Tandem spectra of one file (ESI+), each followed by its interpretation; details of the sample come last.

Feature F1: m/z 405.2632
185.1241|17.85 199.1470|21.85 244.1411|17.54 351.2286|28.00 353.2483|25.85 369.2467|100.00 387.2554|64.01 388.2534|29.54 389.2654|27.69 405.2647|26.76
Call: The ion is C24H37O5+. This scan alone may not settle the call. Eluted at 271 s.

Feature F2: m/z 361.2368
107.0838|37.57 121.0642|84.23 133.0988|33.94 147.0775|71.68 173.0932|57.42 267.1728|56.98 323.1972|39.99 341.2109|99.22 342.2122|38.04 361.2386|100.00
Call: By mass alone: 121.0642 C8H9O+. Eluted at 273 s.

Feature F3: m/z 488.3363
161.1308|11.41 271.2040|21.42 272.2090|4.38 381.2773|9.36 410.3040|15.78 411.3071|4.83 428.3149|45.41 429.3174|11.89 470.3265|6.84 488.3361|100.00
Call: Losses from the precursor: H2O to 470.3265, C2H4O2 to 428.3149. By mass alone: 161.1308 C12H17+. Eluted at 276 s.

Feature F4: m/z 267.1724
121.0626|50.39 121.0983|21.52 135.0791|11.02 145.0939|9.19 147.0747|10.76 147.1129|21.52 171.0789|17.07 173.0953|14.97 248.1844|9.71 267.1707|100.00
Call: [M+H-H2O]+ of C19H24O2; best candidate, uncertain: Androsta-1,4-Dien-3,17-Dione, CC12C=CC(=O)C=C1CCC1C2CCC2(C)C(=O)CCC12. Eluted at 276 s.

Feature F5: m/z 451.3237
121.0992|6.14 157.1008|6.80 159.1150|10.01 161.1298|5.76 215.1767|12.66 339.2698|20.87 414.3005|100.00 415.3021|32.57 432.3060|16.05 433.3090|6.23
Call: Tentative composition C26H44NO5+. The selected precursor is its M+1 isotope peak. Eluted at 277 s.

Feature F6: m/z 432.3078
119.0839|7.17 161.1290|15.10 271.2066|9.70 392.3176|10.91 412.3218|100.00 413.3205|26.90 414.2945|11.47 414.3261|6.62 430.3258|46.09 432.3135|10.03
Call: Tentative composition C26H42NO4+. Some main peaks are unassigned, so the spectrum may be mixed. Eluted at 278 s.

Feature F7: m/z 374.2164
135.1131|31.57 144.0916|16.52 153.1265|21.83[C10H17O+] 161.1299|15.04[C12H17+] 177.1248|73.44[C12H17O+] 203.0317|100.00[C11H7O4+] 237.1449|26.86[C14H21O3+] 239.1608|17.70[C14H23O3+] 297.1674|39.82[C16H25O5+] 348.9989|15.93
Call: Tentative composition C18H32NO7+. This scan alone may not settle the call. Eluted at 279 s.

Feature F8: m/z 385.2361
121.0621|78.17[C8H9O+] 147.0766|72.22 159.0780|30.20[C11H11O+] 173.0943|68.75[C12H13O+] 213.1225|25.61 319.2013|42.04[C23H27O+] 321.2170|30.74[C23H29O+] 337.2145|100.00[C23H29O2+] 338.2206|37.74 365.2067|43.41
Call: Tentative composition C24H33O4+. Class: Steroids and steroid derivatives. Eluted at 280 s.
Candidates, with the chance of each: CC(=O)C12OC(C)(C)OC1CC1C3CCC4=CC(=O)C=CC4(C)C3CCC12C as [M+H]+: 5%; Bendigole C, CC(C(O)CC(=O)O)C1CCC2C3CCC4=CC(=O)C=CC4(C)C3CC(O)C12C as [M+H-H2O]+: 4%; 12alpha-Hydroxy-3-oxochola-1,4,6-trien-24-oic Acid, CC(CCC(=O)O)C1CCC2C3C=CC4=CC(=O)C=CC4(C)C3CC(O)C12C as [M+H]+: 4%; none of these: 87%

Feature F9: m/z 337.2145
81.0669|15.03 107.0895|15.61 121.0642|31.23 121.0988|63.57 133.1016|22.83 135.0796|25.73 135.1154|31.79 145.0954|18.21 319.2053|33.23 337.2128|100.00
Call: Tentative composition C23H29O2+. Eluted at 282 s.

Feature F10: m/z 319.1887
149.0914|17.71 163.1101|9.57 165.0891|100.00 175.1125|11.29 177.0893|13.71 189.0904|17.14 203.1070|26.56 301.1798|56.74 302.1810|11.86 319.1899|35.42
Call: Ion C19H27O4+, likely [M+H]+ of C19H26O4; structure open. Eluted at 286 s.

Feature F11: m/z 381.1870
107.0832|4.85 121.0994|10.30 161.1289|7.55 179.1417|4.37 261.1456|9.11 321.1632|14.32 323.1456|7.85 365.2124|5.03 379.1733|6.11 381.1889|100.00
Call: Losses from the precursor: C2H4O2 to 321.1632. By mass alone: 121.0994 C9H13+. Eluted at 286 s.

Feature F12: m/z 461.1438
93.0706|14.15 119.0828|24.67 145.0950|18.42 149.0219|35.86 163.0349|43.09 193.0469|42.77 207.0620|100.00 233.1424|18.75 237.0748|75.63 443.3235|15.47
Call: Tentative composition C23H25O10+. This scan alone may not settle the call. Eluted at 288 s.

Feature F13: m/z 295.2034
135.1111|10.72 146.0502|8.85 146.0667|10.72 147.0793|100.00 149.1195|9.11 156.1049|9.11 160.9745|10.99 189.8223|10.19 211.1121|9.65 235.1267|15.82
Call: Formula candidates: C21H27O+ (score 0.10, explains 19%). Eluted at 291 s.

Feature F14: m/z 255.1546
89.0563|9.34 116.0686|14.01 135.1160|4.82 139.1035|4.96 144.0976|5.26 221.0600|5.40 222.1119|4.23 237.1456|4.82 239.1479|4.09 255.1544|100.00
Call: Tentative composition C12H24NaO4+. This scan alone may not settle the call. Eluted at 292 s.

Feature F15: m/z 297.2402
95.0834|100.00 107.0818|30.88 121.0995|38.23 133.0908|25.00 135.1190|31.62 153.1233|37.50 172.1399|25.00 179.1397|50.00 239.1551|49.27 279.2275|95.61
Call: The ion is C18H33O3+. Some main peaks are unassigned, so the spectrum may be mixed. Eluted at 293 s.

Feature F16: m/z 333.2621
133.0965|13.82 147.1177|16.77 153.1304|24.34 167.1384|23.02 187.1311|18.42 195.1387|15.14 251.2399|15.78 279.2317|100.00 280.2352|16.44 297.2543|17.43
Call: Tentative composition C18H37O5+. Eluted at 294 s.

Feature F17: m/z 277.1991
109.1018|5.51 145.0957|6.07 160.9717|22.79 171.1359|100.00[C10H19O2+] 172.1402|19.12 217.1639|7.17 243.0011|5.33 253.7637|4.96 258.1545|5.15 263.9533|5.33
Call: Tentative composition C14H29O5+. This scan alone may not settle the call. Eluted at 295 s.

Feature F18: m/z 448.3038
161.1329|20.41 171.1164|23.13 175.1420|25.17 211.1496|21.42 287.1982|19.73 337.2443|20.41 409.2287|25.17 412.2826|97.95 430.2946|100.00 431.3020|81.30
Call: The ion is C26H42NO5+. This scan alone may not settle the call. Eluted at 295 s.

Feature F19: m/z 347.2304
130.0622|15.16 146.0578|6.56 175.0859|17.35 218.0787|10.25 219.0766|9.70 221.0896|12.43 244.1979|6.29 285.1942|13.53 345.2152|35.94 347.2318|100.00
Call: Tentative composition C20H31N2O3+. This scan alone may not settle the call. Eluted at 295 s.

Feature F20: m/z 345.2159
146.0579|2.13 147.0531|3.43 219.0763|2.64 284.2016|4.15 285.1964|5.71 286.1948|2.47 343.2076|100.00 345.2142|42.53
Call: Tentative composition C20H29N2O3+. This scan alone may not settle the call. Some main peaks are unassigned, so the spectrum may be mixed. Eluted at 297 s.

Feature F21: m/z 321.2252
95.0842|3.73 99.0808|3.15 135.1162|3.98 152.9868|3.23 171.1365|100.00[C10H19O2+ (*CCOC(=O)CCCCCCC)] 172.1378|10.45 176.1389|3.40 263.1696|2.49 299.1166|2.74 302.2477|2.40
Call: [M+H]+ of C16H32O6, probably 2-[2-[2-(2-hydroxyethoxy)ethoxy]ethoxy]ethyl octanoate, CCCCCCCC(=O)OCCOCCOCCOCCO. Class: Fatty Acyls. This scan alone may not settle the call. Eluted at 298 s.
Candidates for C16H32O6 [M+H]+, with the chance of each: 2-[2-[2-(2-hydroxyethoxy)ethoxy]ethoxy]ethyl octanoate, CCCCCCCC(=O)OCCOCCOCCOCCO: 74%; none of these: 26%

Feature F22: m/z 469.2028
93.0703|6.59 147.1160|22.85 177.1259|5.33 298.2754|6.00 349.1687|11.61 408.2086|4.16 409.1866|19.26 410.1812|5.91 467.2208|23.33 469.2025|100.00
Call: Tentative composition C21H34NaO10+. This scan alone may not settle the call. Eluted at 298 s.

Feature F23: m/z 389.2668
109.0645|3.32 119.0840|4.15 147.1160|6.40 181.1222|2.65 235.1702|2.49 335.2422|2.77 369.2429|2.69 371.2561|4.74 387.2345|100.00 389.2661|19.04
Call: The ion is C24H37O4+. This scan alone may not settle the call. Some main peaks are unassigned, so the spectrum may be mixed. Eluted at 298 s.

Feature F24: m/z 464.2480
91.0517|11.51 119.0845|16.74[C9H11+] 131.0838|9.73[C10H11+] 147.1153|100.00[C11H15+] 205.1589|10.14 327.1842|9.63 385.2188|12.03[C20H33O7+] 386.2235|8.58 387.1999|35.35[C19H31O8+] 407.2010|11.30
Call: Tentative composition C21H38NO10+. Eluted at 300 s.

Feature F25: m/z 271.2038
94.0625|11.26 95.0826|11.94 121.0623|100.00[C8H9O+] 137.1303|14.33[C10H17+] 147.0786|16.04[C10H11O+] 149.1289|37.89 153.0950|16.04 163.1438|18.43 229.2255|10.92 271.2010|28.66[C19H27O+ precursor]
Call: Ion C19H27O+, likely [M+H]+ of C19H26O; structure open. Eluted at 300 s.
Candidates for C19H26O [M+H]+, with the chance of each: CC12CCCC1C1CCC3=CC(=O)C=CC3(C)C1CC2: 21%; CC1CCC2C1CCC1C2CCC2=CC(=O)C=CC21C: 10%; none of these: 69%

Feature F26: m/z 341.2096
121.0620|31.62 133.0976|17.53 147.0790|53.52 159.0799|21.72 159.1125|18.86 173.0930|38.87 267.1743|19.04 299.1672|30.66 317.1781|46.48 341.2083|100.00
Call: The ion is C22H29O3+. Eluted at 304 s.

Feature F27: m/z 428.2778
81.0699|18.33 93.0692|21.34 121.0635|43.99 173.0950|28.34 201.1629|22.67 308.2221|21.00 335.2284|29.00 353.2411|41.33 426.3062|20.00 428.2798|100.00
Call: By mass alone: 93.0692 C7H9+, 81.0699 C6H9+. Eluted at 304 s.

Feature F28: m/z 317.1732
121.1015|8.79 133.0636|8.96[C9H9O+] 151.0699|5.34 162.0654|5.46 163.1454|10.57[C12H19+] 179.0696|36.94[C10H11O3+] 212.0375|6.60 241.1794|7.07 299.1615|6.95[C19H23O3+] 317.1721|100.00[C19H25O4+ precursor]
Call: Tentative composition C19H25O4+. Eluted at 305 s.
Candidates, with the chance of each: CC(C)(C(=O)O)c1cc(O)c2c(c1)OC(C)(C)C1CCC(O)CC21 as [M+H-H2O]+: 21%; CCCc1cc2c(c(O)c1C(=O)O)C1C=CCCC1C(C)(C)O2 as [M+H]+: 16%; CCCc1cc2c(c(O)c1C(=O)O)C1CC(C)=CC1(C(C)C)O2 as [M+H]+: 9%; none of these: 54%

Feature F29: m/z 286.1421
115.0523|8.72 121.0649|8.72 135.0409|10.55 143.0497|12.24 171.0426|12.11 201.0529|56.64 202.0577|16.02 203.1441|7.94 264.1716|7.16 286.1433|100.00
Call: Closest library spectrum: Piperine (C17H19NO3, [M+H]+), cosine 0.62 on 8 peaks; too weak to name it. Eluted at 305 s.

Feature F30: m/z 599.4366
117.0875|23.63 133.0844|6.18[C6H13O3+] 171.1366|100.00[C10H19O2+] 172.1381|4.09 175.1297|12.32[C9H19O3+] 233.1731|9.02[C12H25O4+] 299.1629|4.55[C19H23O3+] 317.1761|4.39 585.3804|15.49 586.3882|3.80
Call: [M+H]+ of C30H62O11; a weak lead is PPG (10), CC(O)COC(C)COC(C)COC(C)COC(C)COC(C)COC(C)COC(C)COC(C)COC(C)CO or something close to it. This scan alone may not settle the call. Eluted at 305 s.
Candidates for C30H62O11 [M+H]+, with the chance of each: PPG (10), CC(O)COC(C)COC(C)COC(C)COC(C)COC(C)COC(C)COC(C)COC(C)COC(C)CO: 42%; CC(O)COC(C)COC(C)COC(C)COC(C)COCC(C)OCC(C)OCC(C)OCC(C)OCC(C)O: 16%; none of these: 42%

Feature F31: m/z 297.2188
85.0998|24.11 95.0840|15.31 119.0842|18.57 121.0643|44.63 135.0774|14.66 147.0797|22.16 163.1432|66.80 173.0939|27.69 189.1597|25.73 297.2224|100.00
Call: By mass alone: 121.0643 C8H9O+, 119.0842 C9H11+, 95.0840 C7H11+, 85.0998 C6H13+. Eluted at 309 s.

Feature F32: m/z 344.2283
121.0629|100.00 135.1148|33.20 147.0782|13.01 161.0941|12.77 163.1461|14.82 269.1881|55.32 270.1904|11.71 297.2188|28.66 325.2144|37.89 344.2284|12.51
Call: By mass alone: 163.1461 C12H19+, 135.1148 C10H15+. Eluted at 309 s.

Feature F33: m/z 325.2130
121.0632|35.36[C8H9O+] 123.1146|100.00[C9H15+] 133.1014|25.91 135.1137|26.83 161.1294|18.60[C12H17+] 205.1565|21.65[C14H21O+] 265.1366|70.13 267.1705|39.64[C19H23O+] 323.1797|42.68 325.2130|75.32[C22H29O2+ precursor]
Call: Tentative composition C22H29O2+. Eluted at 309 s.
Candidates for C22H28O2 [M+H]+, with the chance of each: C=C1CC2C3CCC4=CC(=O)C=CC4(C)C3CCC2(C)C1C(C)=O: 15%; C=CC(=O)C1CCC2C3CCC4=CC(=O)C=CC4(C)C3CCC12C: 6%; C=CCC1CC2=CC(=O)C=CC2(C)C2CCC3(C)C(=O)CCC3C12: 4%; none of these: 75%

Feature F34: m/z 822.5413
125.0609|13.68 131.0772|13.16 133.0843|41.31[C6H13O3+] 171.1354|100.00[C10H19O2+] 172.1395|19.47 373.2667|16.32[C24H37O3+] 818.5331|18.69 819.0363|16.05 821.0127|33.69 822.5441|30.27
Call: [M+NH4]+ of C38H76O17; best candidate, uncertain: CCCCCCCC(=O)OCCOCCOCCOCCOCCOCCOCCOCCOCCOCCOCCOCCOCCOCCOCCO. This scan alone may not settle the call. Eluted at 310 s.
Candidates for C38H76O17 [M+NH4]+, with the chance of each: CCCCCCCC(=O)OCCOCCOCCOCCOCCOCCOCCOCCOCCOCCOCCOCCOCCOCCOCCO: 56%; CCCCC(CC)C(=O)OCCOCCOCCOCCOCCOCCOCCOCCOCCOCCOCCOCCOCCOCCOCCO: 3%; none of these: 41%

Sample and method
Species: Homo sapiens
Acquired on: maXis
Study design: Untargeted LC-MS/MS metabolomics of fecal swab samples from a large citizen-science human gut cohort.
Clinical group: unhealthy (not otherwise specified)
Material: feces
Extract: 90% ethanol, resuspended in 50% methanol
Title: AmericanGut3K dataset
Keywords: Fecal
